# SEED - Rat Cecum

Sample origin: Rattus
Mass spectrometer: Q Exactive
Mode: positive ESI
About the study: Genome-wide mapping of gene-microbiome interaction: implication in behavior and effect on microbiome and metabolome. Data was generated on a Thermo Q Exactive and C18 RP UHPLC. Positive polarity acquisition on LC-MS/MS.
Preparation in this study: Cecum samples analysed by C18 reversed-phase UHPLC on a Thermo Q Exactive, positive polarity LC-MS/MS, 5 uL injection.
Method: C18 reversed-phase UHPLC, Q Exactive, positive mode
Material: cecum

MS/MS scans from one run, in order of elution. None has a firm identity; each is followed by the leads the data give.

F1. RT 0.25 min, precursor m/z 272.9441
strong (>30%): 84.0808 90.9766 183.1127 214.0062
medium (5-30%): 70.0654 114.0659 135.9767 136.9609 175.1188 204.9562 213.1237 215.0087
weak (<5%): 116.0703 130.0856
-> Small ions: 70.0654 C4H8N+. No confident formula. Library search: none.

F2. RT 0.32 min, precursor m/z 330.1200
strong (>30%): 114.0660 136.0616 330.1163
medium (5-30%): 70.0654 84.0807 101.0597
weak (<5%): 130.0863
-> Small ions: 136.0616 C5H6N5+, 114.0660 C4H8N3O+, 101.0597 C5H9O2+, 84.0807 C5H10N+, 70.0654 C4H8N+. Formula candidates: C15H16N5O4+, score 0.10. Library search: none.

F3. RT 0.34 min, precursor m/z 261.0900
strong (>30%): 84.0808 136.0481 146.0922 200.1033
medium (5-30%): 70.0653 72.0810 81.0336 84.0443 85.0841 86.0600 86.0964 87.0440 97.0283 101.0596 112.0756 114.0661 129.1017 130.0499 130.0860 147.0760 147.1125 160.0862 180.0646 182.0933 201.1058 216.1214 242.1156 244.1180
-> Small ions: 147.1125 C6H15N2O2+, 147.0760 C5H11N2O3+, 130.0860 C6H12NO2+, 130.0499 C5H8NO3+, 129.1017 C6H13N2O+, 112.0756 C6H10NO+, 101.0596 C5H9O2+, 97.0283 C5H5O2+, 87.0440 C4H7O2+, 86.0964 C5H12N+, 86.0600 C4H8NO+, 84.0808 C5H10N+, 84.0443 C4H6NO+, 81.0336 C5H5O+, 72.0810 C4H10N+, 70.0653 C4H8N+. No confident formula. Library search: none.
